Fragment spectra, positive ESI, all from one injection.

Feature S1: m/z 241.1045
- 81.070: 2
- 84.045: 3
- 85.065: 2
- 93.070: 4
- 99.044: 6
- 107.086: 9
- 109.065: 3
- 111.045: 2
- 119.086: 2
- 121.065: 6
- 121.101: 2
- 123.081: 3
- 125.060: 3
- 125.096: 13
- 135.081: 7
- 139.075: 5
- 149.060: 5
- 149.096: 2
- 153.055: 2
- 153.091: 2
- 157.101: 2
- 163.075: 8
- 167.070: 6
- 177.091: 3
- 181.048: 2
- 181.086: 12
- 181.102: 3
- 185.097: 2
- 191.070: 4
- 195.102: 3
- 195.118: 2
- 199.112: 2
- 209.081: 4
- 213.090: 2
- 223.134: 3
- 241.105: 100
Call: Likely formula C10H18O5 ([M+Na]+, ion C10H18NaO5+). Another ion of the same compound would help confirm this. It comes off at 228 s.
Fragment ions: 241.105 C10H18NaO5+ (precursor) | 181.086 C10H13O3+ (loss of H5NaO2) | 181.048 C7H10NaO4+ (loss of C3H8O) | 167.070 C9H11O3+ (loss of CH7NaO2) | 163.075 C10H11O2+ (loss of H7NaO3) | 153.091 C9H13O2+ (loss of CH5NaO3) | 153.055 C8H9O3+ (loss of C2H9NaO2) | 149.096 C10H13O+ (loss of H5NaO4) | 149.060 C9H9O2+ (loss of CH9NaO3) | 139.075 C8H11O2+ | 135.081 C9H11O+ | 125.096 C8H13O+ | 125.060 C7H9O2+ | 123.081 C8H11O+ | 121.101 C9H13+ | 121.065 C8H9O+ | 119.086 C9H11+ | 111.045 C6H7O2+ | 109.065 C7H9O+ | 107.086 C8H11+ | 99.044 C5H7O2+ | 93.070 C7H9+ | 85.065 C5H9O+ | 81.070 C6H9+

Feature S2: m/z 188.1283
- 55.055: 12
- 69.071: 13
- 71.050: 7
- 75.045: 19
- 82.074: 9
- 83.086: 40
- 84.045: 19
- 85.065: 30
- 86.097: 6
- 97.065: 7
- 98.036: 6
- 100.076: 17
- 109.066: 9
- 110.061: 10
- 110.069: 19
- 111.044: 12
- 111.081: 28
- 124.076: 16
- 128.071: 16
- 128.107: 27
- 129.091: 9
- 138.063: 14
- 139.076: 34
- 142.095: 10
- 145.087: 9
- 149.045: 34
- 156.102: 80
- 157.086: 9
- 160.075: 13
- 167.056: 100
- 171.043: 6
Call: Best ion formula, uncertain: C9H18NO3+. It comes off at 228 s.
Candidates for C9H17NO3 [M+H]+, with the chance of each: methyl 8-amino-8-oxooctanoate, COC(=O)CCCCCCC(N)=O 0.15 | methyl 7-(methylamino)-7-oxoheptanoate, CNC(=O)CCCCCC(=O)OC 0.04 | something else 0.81
Fragment ions: 157.086 C8H13O3+ (loss of CH5N) | 156.102 C8H14NO2+ (loss of CH4O) | 145.087 C7H13O3+ (loss of C2H5N) | 139.076 C8H11O2+ (loss of CH7NO) | 129.091 C7H13O2+ (loss of C2H5NO) | 128.107 C7H14NO+ (loss of C2H4O2) | 128.071 C6H10NO2+ (loss of C3H8O) | 124.076 C7H10NO+ (loss of C2H8O2) | 111.081 C7H11O+ (loss of C2H7NO2) | 111.044 C6H7O2+ (loss of C3H11NO) | 110.061 C6H8NO+ (loss of C3H10O2) | 109.066 C7H9O+ (loss of C2H9NO2) | 100.076 C5H10NO+ (loss of C4H8O2) | 97.065 C6H9O+ (loss of C3H9NO2) | 86.097 C5H12N+ | 85.065 C5H9O+ | 84.045 C4H6NO+ | 83.086 C6H11+ | 75.045 C3H7O2+ | 71.050 C4H7O+ | 69.071 C5H9+ | 55.055 C4H7+

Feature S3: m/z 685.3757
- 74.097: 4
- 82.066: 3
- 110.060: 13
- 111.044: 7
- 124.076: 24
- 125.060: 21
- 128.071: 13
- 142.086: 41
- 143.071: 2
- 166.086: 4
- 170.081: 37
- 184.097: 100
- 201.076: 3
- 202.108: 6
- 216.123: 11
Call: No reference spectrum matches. Formula candidates: C30H57N2O15+ (97% of fragment height). Small ions: 170.081 C8H12NO3+, 142.086 C7H12NO2+, 128.071 C6H10NO2+, 125.060 C7H9O2+, 124.076 C7H10NO+, 111.044 C6H7O2+, 110.060 C6H8NO+. It comes off at 229 s.

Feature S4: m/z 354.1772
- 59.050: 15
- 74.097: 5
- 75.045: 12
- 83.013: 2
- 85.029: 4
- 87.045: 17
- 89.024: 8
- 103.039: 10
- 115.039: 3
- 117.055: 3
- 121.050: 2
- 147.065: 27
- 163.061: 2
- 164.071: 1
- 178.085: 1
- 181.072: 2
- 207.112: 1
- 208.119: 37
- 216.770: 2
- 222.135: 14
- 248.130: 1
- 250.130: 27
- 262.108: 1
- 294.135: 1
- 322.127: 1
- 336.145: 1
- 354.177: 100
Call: Best ion formula, uncertain: C15H24N5O5+. It comes off at 229 s.
Fragment ions: 354.177 C15H24N5O5+ (precursor) | 250.130 C11H16N5O2+ | 222.135 C10H16N5O+ | 208.119 C9H14N5O+ | 181.072 C7H9N4O2+ | 147.065 C6H11O4+ | 121.050 C4H9O4+ | 117.055 C5H9O3+ | 115.039 C5H7O3+ | 103.039 C4H7O3+ | 89.024 C3H5O3+ | 87.045 C4H7O2+ | 85.029 C4H5O2+ | 83.013 C4H3O2+ | 75.045 C3H7O2+ | 74.097 C4H12N+ | 59.050 C3H7O+

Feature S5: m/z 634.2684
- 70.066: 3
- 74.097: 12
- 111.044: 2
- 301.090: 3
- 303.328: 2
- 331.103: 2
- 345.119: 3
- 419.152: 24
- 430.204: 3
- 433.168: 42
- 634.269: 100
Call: Likely formula C26H45NO15 ([M+Na]+, ion C26H45NNaO15+). Another ion of the same compound would help confirm this. It comes off at 229 s.
Fragment ions: 634.269 C26H45NNaO15+ (precursor) | 433.168 C17H30NaO11+ | 345.119 C15H21O9+ | 331.103 C14H19O9+ | 301.090 C11H18NaO8+ | 111.044 C6H7O2+ | 74.097 C4H12N+ | 70.066 C4H8N+

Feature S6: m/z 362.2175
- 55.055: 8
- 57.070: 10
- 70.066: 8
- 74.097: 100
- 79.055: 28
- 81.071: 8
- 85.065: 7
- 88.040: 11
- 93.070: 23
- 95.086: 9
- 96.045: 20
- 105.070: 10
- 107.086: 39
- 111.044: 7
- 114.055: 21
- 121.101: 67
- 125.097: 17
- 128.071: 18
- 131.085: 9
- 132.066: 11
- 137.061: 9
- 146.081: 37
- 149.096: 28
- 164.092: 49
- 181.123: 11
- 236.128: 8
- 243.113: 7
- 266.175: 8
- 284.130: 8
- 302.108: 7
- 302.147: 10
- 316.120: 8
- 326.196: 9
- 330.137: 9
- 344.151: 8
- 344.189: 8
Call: Best ion formula, uncertain: C17H32NO7+. The call may need more than this one scan. It comes off at 230 s.
Fragment ions: 326.196 C17H28NO5+ (loss of 2 H2O) | 181.123 C11H17O2+ | 164.092 C6H14NO4+ | 149.096 C10H13O+ | 131.085 C10H11+ | 125.097 C8H13O+ | 121.101 C9H13+ | 111.044 C6H7O2+ | 107.086 C8H11+ | 105.070 C8H9+ | 95.086 C7H11+ | 93.070 C7H9+ | 85.065 C5H9O+ | 81.071 C6H9+ | 79.055 C6H7+ | 57.070 C4H9+ | 55.055 C4H7+

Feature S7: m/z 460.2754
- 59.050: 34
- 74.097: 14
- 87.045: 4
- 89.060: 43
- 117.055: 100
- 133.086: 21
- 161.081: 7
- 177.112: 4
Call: Likely formula C19H38O11 ([M+NH4]+, ion C19H42NO11+). Class: Carboxylic acids and derivatives. It comes off at 230 s.
Candidates for C19H38O11 [M+NH4]+, with the chance of each: COC(=O)COCCOCCOCCOCCOCCOCCOCCOCCO 0.47 | O=C(O)CCOCCOCCOCCOCCOCCOCCOCCOCCO 0.10 | something else 0.43
Fragment ions: 161.081 C7H13O4+ | 133.086 C6H13O3+ | 117.055 C5H9O3+ | 89.060 C4H9O2+ | 87.045 C4H7O2+ | 59.050 C3H7O+

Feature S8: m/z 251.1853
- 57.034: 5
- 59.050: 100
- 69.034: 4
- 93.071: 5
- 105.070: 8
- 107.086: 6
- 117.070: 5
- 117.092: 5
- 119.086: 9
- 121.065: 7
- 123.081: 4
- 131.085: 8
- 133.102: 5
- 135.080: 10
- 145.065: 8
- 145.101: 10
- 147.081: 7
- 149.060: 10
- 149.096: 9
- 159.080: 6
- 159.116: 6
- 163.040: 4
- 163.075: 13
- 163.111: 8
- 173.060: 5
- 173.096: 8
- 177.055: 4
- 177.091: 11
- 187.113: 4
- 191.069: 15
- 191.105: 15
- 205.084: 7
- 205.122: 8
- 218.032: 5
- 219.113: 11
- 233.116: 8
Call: Best ion formula, uncertain: C12H27O5+. It comes off at 231 s.
Candidates for C12H26O5 [M+H]+, with the chance of each: Tetrapropylene glycol, CC(O)COC(C)COC(C)COC(C)CO 0.37 | CC(O)COC(C)COCC(C)OCC(C)O 0.04 | something else 0.59
Fragment ions: 149.096 C10H13O+ | 135.080 C9H11O+ | 133.102 C10H13+ | 131.085 C10H11+ | 123.081 C8H11O+ | 121.065 C8H9O+ | 119.086 C9H11+ | 117.092 C6H13O2+ | 117.070 C9H9+ | 107.086 C8H11+ | 105.070 C8H9+ | 93.071 C7H9+ | 69.034 C4H5O+ | 59.050 C3H7O+ | 57.034 C3H5O+

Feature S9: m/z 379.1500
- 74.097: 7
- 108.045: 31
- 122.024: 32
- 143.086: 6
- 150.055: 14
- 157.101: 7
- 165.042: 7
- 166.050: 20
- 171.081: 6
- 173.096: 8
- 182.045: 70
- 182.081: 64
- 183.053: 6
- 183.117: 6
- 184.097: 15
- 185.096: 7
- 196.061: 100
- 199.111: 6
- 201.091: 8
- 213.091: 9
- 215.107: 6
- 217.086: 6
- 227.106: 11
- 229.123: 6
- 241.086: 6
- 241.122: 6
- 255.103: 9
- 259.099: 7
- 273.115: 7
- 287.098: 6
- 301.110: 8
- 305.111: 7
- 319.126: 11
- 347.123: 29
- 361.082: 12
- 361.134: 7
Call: Likely formula C18H22N2O7 ([M+H]+, ion C18H23N2O7+). It comes off at 232 s.
Fragment ions: 255.103 C16H15O3+ | 241.122 C16H17O2+ | 241.086 C15H13O3+ | 229.123 C15H17O2+ | 217.086 C13H13O3+ | 215.107 C14H15O2+ | 213.091 C14H13O2+ | 201.091 C13H13O2+ | 196.061 C9H10NO4+ | 185.096 C13H13O+ | 184.097 C9H14NO3+ | 183.117 C14H15+ | 182.081 C9H12NO3+ | 182.045 C8H8NO4+ | 173.096 C12H13O+ | 171.081 C12H11O+ | 166.050 C8H8NO3+ | 157.101 C12H13+ | 150.055 C8H8NO2+ | 143.086 C11H11+ | 122.024 C6H4NO2+ | 108.045 C6H6NO+ | 74.097 C4H12N+

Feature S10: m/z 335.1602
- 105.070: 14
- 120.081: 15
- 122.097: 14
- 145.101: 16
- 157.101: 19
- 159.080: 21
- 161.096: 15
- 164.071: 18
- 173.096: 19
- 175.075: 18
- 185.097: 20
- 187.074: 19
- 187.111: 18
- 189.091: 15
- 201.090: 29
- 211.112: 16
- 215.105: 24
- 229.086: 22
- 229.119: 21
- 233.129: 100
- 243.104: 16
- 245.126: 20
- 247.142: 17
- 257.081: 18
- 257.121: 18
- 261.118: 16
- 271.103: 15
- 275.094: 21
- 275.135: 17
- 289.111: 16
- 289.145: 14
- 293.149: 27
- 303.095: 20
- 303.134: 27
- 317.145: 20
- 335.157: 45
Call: Best ion formula, uncertain: C17H23N2O5+. It comes off at 232 s.
Fragment ions: 293.149 C15H21N2O4+ (loss of C2H2O) | 257.081 C15H13O4+ (loss of C2H10N2O) | 233.129 C13H17N2O2+ | 229.119 C10H17N2O4+ | 229.086 C14H13O3+ | 211.112 C15H15O+ | 189.091 C12H13O2+ | 187.111 C13H15O+ | 185.097 C13H13O+ | 175.075 C11H11O2+ | 173.096 C12H13O+ | 164.071 C9H10NO2+ | 161.096 C11H13O+ | 159.080 C11H11O+ | 157.101 C12H13+ | 145.101 C11H13+ | 122.097 C8H12N+ | 120.081 C8H10N+ | 105.070 C8H9+

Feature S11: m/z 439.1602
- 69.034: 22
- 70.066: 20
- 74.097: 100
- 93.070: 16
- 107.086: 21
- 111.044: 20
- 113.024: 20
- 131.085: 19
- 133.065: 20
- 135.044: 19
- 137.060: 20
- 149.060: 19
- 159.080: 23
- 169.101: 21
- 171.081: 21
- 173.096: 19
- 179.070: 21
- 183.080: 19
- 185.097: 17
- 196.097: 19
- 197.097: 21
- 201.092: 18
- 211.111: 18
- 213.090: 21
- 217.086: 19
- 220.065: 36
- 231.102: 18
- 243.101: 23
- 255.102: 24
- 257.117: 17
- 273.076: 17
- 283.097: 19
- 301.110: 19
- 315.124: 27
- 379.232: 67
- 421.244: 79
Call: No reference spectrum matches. No confident formula. Small ions: 173.096 C12H13O+, 169.101 C13H13+, 159.080 C11H11O+, 137.060 C8H9O2+, 133.065 C9H9O+, 131.085 C10H11+, 113.024 C5H5O3+, 111.044 C6H7O2+, 107.086 C8H11+, 93.070 C7H9+, 74.097 C4H12N+. It comes off at 233 s.

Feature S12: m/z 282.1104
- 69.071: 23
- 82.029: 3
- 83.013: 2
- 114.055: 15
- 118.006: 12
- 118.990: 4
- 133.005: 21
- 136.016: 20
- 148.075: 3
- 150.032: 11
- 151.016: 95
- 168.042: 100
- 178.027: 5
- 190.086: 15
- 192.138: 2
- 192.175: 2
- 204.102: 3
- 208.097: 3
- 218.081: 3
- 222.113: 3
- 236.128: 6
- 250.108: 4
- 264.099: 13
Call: Likely calcium adduct ion: CaC8H22N2O6+. It comes off at 233 s.

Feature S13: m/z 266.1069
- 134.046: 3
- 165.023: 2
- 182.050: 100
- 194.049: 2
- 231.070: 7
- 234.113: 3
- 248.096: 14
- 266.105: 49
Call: Likely CSc1nc(NCC=C(C)CO)c2[nH]cnc2n1 (C11H15N5OS, [M+H]+). Class: Imidazopyrimidines. It comes off at 233 s.
Candidates for C11H15N5OS [M+H]+, with the chance of each: CSc1nc(NCC=C(C)CO)c2[nH]cnc2n1 0.80 | something else 0.20
Fragment ions: 266.105 C11H16N5OS+ (precursor) | 248.096 C11H14N5S+ (loss of H2O) | 231.070 C11H11N4S+ (loss of H2O + NH3) | 182.050 C6H8N5S+ (piece *Nc1nc(SC)nc2nc[nH]c12)

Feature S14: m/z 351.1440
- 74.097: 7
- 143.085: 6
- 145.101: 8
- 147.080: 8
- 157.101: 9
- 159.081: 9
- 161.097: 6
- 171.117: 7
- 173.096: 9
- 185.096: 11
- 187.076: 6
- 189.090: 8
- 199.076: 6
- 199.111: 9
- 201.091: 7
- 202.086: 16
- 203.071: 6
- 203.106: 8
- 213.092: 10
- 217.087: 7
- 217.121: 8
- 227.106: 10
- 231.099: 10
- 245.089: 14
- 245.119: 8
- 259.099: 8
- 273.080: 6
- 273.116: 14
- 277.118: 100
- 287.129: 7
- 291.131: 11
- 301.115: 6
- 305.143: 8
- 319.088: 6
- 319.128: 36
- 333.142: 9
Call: Likely formula C18H22O7 ([M+H]+, ion C18H23O7+). Much of the strong signal is not assigned to this ion. It comes off at 234 s.

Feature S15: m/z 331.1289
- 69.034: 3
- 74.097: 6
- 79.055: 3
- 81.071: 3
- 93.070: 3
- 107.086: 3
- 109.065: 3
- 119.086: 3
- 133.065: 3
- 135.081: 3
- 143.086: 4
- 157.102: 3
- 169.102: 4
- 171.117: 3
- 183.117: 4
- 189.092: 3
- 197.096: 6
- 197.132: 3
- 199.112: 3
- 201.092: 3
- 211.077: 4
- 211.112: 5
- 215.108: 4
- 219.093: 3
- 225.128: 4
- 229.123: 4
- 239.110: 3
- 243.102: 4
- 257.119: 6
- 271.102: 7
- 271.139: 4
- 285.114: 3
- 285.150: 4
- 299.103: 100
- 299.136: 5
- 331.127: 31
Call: Likely calcium adduct ion: CaC11H23N4O5+. It comes off at 234 s.

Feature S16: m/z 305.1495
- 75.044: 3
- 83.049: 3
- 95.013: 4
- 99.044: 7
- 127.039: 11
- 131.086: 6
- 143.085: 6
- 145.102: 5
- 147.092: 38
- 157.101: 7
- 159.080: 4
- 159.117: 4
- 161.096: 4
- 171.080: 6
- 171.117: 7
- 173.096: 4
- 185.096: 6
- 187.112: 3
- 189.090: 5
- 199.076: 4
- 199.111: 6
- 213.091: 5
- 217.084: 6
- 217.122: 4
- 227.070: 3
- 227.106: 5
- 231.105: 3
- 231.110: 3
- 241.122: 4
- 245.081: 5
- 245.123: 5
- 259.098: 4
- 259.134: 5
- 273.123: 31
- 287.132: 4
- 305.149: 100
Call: Best ion formula, uncertain: C16H21N2O4+. It comes off at 235 s.
Candidates for C16H20N2O4 [M+H]+, with the chance of each: Tomaymycin, CC=C1CC2C(OC)Nc3cc(O)c(OC)cc3C(=O)N2C1 0.19 | something else 0.81
Fragment ions: 305.149 C16H21N2O4+ (precursor) | 273.123 C15H17N2O3+ (loss of CH4O) | 259.098 C15H15O4+ (loss of CH6N2) | 245.081 C14H13O4+ (loss of C2H8N2) | 227.070 C14H11O3+ (loss of C2H10N2O) | 217.122 C14H17O2+ (loss of C2H4N2O2) | 213.091 C14H13O2+ (loss of C2H8N2O2) | 199.076 C13H11O2+ | 187.112 C13H15O+ | 185.096 C13H13O+ | 173.096 C12H13O+ | 171.117 C13H15+ | 171.080 C12H11O+ | 161.096 C11H13O+ | 159.117 C12H15+ | 159.080 C11H11O+ | 157.101 C12H13+ | 147.092 C9H11N2+ | 145.102 C11H13+ | 143.085 C11H11+ | 131.086 C10H11+ | 127.039 C6H7O3+ | 99.044 C5H7O2+ | 95.013 C5H3O2+ | 83.049 C5H7O+ | 75.044 C3H7O2+

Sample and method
Source given for the study: environmental samples
Instrument: Q Exactive HF
Preparation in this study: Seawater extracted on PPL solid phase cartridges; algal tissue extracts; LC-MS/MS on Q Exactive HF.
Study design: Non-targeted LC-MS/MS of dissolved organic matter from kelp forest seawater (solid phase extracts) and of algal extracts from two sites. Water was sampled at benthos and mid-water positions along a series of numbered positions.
Water position: Benthos
Extract: PPL solid phase extraction
Setting: kelp forest site 1
Material: seawater dissolved organic matter
Data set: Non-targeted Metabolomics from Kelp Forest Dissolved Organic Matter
